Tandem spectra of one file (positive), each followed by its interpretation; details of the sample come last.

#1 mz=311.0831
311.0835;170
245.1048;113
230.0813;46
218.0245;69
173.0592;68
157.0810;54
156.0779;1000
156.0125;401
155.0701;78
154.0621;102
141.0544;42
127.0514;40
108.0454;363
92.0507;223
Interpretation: Peaks explained: 156.0779 C6H10N3O2+, 156.0125 C6H6NO2S+. Likely Sulfadimethoxine, COc1cc(NS(=O)(=O)c2ccc(N)cc2)nc(OC)n1 (C12H14N4O4S, [M+H]+). Likely class: Benzene and substituted derivatives. Elutes at 3.9 min.
Ranked candidates for C12H14N4O4S [M+H]+: Sulfadimethoxine, COc1cc(NS(=O)(=O)c2ccc(N)cc2)nc(OC)n1 (0.79); sulphamoprine, COc1cc(OC)nc(NS(=O)(=O)c2ccc(N)cc2)n1 (0.09); Sulfadoxine, COc1ncnc(NS(=O)(=O)c2ccc(N)cc2)c1OC (0.05); none of these (0.07)

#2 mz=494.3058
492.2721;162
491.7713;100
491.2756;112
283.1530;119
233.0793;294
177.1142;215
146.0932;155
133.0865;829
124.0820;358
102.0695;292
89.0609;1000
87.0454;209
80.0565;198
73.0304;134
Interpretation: Small ions: 89.0609 C4H9O2+, 87.0454 C4H7O2+, 73.0304 C3H5O2+. Commonly read as 89.0609 (polyethylene glycol unit), though other structures fit. No formula scored well. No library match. Elutes at 3.9 min.

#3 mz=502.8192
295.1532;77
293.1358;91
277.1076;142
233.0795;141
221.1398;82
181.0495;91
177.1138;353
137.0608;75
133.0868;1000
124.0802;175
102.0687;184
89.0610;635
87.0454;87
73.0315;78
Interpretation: Small ions: 89.0610 C4H9O2+, 87.0454 C4H7O2+. Commonly read as 89.0610 (polyethylene glycol unit), though other structures fit. No formula scored well. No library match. Elutes at 3.9 min.

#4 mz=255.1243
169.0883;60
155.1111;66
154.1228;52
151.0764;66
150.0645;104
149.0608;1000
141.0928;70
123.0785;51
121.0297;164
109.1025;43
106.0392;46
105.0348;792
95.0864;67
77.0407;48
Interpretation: Assigned ions: 149.0608 C9H9O2+, 141.0928 C8H13O2+, 121.0297 C7H5O2+, 105.0348 C7H5O+. Likely 2-[2-(2-hydroxyethoxy)ethoxy]ethyl benzoate, O=C(OCCOCCOCCO)c1ccccc1 (C13H18O5, [M+H]+). Likely class: Benzene and substituted derivatives. Elutes at 3.9 min.
Ranked candidates for C13H18O5 [M+H]+: 2-[2-(2-hydroxyethoxy)ethoxy]ethyl benzoate, O=C(OCCOCCOCCO)c1ccccc1 (0.76); none of these (0.24)

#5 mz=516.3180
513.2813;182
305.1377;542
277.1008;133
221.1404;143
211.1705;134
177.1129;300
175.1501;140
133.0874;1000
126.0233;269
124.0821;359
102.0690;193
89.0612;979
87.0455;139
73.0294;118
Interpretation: Tentative composition C26H46NO9+. A better scan would help confirm this. Elutes at 3.9 min.

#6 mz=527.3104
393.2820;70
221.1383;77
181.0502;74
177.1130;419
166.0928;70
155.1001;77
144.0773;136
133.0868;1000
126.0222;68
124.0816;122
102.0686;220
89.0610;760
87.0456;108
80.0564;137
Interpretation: Tentative composition C24H47O12+. A better scan would help confirm this. Elutes at 4.0 min.
Ranked candidates for C24H46O12 [M+H]+: C#COCCOCCOCCOCCOCCOCCOCCOCCOCCOCCOCCO (0.07); C=C(C)C(=O)OCCOCCOCCOCCOCCOCCOCCOCCOCCOCCO (0.04); none of these (0.89)

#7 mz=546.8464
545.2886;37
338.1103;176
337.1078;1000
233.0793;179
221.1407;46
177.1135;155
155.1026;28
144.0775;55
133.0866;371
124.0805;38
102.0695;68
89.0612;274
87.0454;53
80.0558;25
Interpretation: Small ions: 89.0612 C4H9O2+, 87.0454 C4H7O2+. Commonly read as 89.0612 (polyethylene glycol unit), though other structures fit. No formula scored well. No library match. Elutes at 4.0 min.

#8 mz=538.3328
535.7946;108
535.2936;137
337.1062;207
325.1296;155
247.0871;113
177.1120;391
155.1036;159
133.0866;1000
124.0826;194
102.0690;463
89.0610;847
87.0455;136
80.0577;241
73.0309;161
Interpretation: Small ions: 89.0610 C4H9O2+, 87.0455 C4H7O2+. Commonly read as 89.0610 (polyethylene glycol unit), though other structures fit. No formula scored well. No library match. Elutes at 4.0 min.

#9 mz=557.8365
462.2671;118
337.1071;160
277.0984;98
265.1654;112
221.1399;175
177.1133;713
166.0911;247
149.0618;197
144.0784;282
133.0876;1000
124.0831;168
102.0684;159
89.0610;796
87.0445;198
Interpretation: Small ions: 89.0610 C4H9O2+, 87.0445 C4H7O2+. Commonly read as 89.0610 (polyethylene glycol unit), though other structures fit. No formula scored well. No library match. Elutes at 4.0 min.

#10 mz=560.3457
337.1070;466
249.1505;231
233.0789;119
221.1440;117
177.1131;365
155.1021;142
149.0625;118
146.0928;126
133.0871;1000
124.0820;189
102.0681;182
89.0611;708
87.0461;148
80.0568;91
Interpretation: Small ions: 89.0611 C4H9O2+, 87.0461 C4H7O2+. Commonly read as 89.0611 (polyethylene glycol unit), though other structures fit. No formula scored well. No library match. Elutes at 4.0 min.

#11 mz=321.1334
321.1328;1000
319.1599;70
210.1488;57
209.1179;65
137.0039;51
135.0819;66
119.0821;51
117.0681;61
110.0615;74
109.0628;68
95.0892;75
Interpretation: Tentative composition C17H21O6+. A better scan would help confirm this. Elutes at 4.1 min.

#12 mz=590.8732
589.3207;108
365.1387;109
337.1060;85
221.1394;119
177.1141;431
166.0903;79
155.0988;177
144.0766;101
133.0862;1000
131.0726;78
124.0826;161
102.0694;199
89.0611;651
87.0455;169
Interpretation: Small ions: 89.0611 C4H9O2+, 87.0455 C4H7O2+. Commonly read as 89.0611 (polyethylene glycol unit), though other structures fit. No formula scored well. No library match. Elutes at 4.1 min.

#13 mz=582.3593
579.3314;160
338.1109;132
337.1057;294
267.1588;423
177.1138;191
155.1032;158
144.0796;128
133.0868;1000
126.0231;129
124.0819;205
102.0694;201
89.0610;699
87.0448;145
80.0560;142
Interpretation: Tentative composition C38H48NO4+. Another ion of the same compound would help confirm this. Elutes at 4.1 min.

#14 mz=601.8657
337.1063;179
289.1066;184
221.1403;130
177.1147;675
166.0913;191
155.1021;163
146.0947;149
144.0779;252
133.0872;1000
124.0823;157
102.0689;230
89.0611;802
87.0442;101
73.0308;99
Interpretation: Small ions: 89.0611 C4H9O2+, 87.0442 C4H7O2+. Commonly read as 89.0611 (polyethylene glycol unit), though other structures fit. No formula scored well. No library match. Elutes at 4.1 min.

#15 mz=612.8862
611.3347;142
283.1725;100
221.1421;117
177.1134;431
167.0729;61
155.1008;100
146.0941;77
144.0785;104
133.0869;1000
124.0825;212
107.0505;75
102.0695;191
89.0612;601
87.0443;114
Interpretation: Small ions: 89.0612 C4H9O2+, 87.0443 C4H7O2+. Commonly read as 89.0612 (polyethylene glycol unit), though other structures fit. No formula scored well. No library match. Elutes at 4.1 min.

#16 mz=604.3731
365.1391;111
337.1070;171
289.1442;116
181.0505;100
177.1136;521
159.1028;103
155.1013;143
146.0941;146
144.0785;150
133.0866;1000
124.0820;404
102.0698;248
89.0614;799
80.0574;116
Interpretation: Small ions: 89.0614 C4H9O2+. Commonly read as 89.0614 (polyethylene glycol unit), though other structures fit. No formula scored well. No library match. Elutes at 4.1 min.

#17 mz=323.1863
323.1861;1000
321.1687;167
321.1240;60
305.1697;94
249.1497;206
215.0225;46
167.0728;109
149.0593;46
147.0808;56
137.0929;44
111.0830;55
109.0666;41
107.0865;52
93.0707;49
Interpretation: Tentative composition C18H27O5+. A better scan would help confirm this. Elutes at 4.1 min.

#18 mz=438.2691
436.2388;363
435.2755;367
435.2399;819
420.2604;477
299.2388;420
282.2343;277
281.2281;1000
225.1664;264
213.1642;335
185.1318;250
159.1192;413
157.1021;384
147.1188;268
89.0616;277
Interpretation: Mass differences fit H2O to 420.2604. Ion C24H40NO4S+, likely [M+H]+ of C24H39NO4S; structure open. Likely class: Steroids and steroid derivatives. A better scan would help confirm this. Elutes at 4.1 min.

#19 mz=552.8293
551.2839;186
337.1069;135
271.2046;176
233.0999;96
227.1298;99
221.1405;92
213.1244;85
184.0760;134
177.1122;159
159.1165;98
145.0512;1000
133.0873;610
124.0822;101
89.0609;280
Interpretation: Small ions: 89.0609 C4H9O2+. Commonly read as 89.0609 (polyethylene glycol unit), though other structures fit. No formula scored well. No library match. Elutes at 4.1 min.

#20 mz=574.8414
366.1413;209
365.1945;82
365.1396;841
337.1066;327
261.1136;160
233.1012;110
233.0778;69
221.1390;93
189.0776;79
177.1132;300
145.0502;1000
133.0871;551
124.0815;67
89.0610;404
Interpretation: Small ions: 89.0610 C4H9O2+. Commonly read as 89.0610 (polyethylene glycol unit), though other structures fit. No formula scored well. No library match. Elutes at 4.2 min.

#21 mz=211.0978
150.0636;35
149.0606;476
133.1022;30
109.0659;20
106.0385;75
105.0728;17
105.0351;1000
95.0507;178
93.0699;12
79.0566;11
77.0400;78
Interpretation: Main product ions: 149.0606 C9H9O2+, 105.0351 C7H5O+, 95.0507 C6H7O+. Likely 2-(2-Hydroxyethoxy)ethyl benzoate, O=C(OCCOCCO)c1ccccc1 (C11H14O4, [M+H]+). Likely class: Benzene and substituted derivatives. Elutes at 4.2 min.
Ranked candidates for C11H14O4 [M+H]+: 2-(2-Hydroxyethoxy)ethyl benzoate, O=C(OCCOCCO)c1ccccc1 (0.74); none of these (0.26)

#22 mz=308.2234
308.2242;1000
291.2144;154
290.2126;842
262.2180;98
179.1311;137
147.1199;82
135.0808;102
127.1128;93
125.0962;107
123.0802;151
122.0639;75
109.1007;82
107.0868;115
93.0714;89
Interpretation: Mass differences fit H2O to 290.2126, CH2O2 to 262.2180. Fragment formulas: 290.2126 C15H32NO2S+, 262.2180 C14H32NOS+, 135.0808 C9H11O+, 125.0962 C8H13O+, 123.0802 C8H11O+, 107.0868 C8H11+. Tentative composition C15H34NO3S+. Elutes at 4.3 min.

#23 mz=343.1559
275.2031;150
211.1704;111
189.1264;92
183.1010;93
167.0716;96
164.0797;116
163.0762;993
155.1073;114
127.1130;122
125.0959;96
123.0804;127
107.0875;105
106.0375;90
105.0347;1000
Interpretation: Assigned ions: 163.0762 C10H11O2+, 127.1130 C8H15O+, 123.0804 C8H11O+, 105.0347 C7H5O+. [M+H]+ of C20H22O5; probably Di(propylene glycol) dibenzoate, CC(COCC(C)OC(=O)c1ccccc1)OC(=O)c1ccccc1 or a near isomer. Elutes at 4.3 min.
Ranked candidates for C20H22O5 [M+H]+: Di(propylene glycol) dibenzoate, CC(COCC(C)OC(=O)c1ccccc1)OC(=O)c1ccccc1 (0.39); 2-(2-benzoyloxypropoxy)propyl benzoate, CC(COC(=O)c1ccccc1)OCC(C)OC(=O)c1ccccc1 (0.20); 3-(3-benzoyloxypropoxy)propyl benzoate, O=C(OCCCOCCCOC(=O)c1ccccc1)c1ccccc1 (0.17); 2-(1-benzoyloxypropan-2-yloxy)propyl benzoate, CC(COC(=O)c1ccccc1)OC(C)COC(=O)c1ccccc1 (0.05); none of these (0.19)

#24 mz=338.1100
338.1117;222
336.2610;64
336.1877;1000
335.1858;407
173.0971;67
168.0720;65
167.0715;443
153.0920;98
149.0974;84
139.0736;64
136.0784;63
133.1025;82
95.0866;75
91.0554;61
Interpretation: Small ions: 95.0866 C7H11+. No formula scored well. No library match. Elutes at 4.4 min.

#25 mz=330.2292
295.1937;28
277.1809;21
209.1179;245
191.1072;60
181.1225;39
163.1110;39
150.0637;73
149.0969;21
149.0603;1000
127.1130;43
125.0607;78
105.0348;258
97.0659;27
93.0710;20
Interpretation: Ion C17H32NO5+, likely [M+NH4]+ of C17H28O5; structure open. A better scan would help confirm this. Elutes at 4.4 min.

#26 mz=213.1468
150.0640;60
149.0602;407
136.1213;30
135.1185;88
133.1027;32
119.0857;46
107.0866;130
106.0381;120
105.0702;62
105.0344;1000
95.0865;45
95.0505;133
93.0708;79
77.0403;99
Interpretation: No formula scored well. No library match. Elutes at 4.4 min.

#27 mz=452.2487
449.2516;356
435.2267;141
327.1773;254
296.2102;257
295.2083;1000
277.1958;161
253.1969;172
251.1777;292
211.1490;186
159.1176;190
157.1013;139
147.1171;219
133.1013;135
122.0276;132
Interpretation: Tentative composition C24H38NO5S+. A better scan would help confirm this. Elutes at 4.5 min.

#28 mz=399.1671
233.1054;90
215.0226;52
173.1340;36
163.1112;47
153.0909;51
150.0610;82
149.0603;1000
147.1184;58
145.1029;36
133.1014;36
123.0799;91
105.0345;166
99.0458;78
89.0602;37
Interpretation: Ion C19H27O9+, likely [M+H]+ of C19H26O9; structure open. Likely class: Benzene and substituted derivatives. Elutes at 4.5 min.
Ranked candidates for C19H26O9 [M+H]+: O=C(O)CCC(=O)OCCOCCOCCOCCOC(=O)c1ccccc1 (in silico) (0.20); none of these (0.80)

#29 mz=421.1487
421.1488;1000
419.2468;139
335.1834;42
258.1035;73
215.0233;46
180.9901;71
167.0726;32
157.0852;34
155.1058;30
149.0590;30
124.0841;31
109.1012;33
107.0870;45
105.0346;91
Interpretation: Tentative composition C19H26NaO9+. A better scan would help confirm this. Elutes at 4.5 min.

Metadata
Species: Homo sapiens
MS platform: maXis
Preparation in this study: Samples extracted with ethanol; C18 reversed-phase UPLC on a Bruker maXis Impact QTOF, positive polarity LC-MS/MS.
Method: C18 RP-UPLC maXis Impact positive mode
Clinical group: healthy late preterm infant
Material: feces
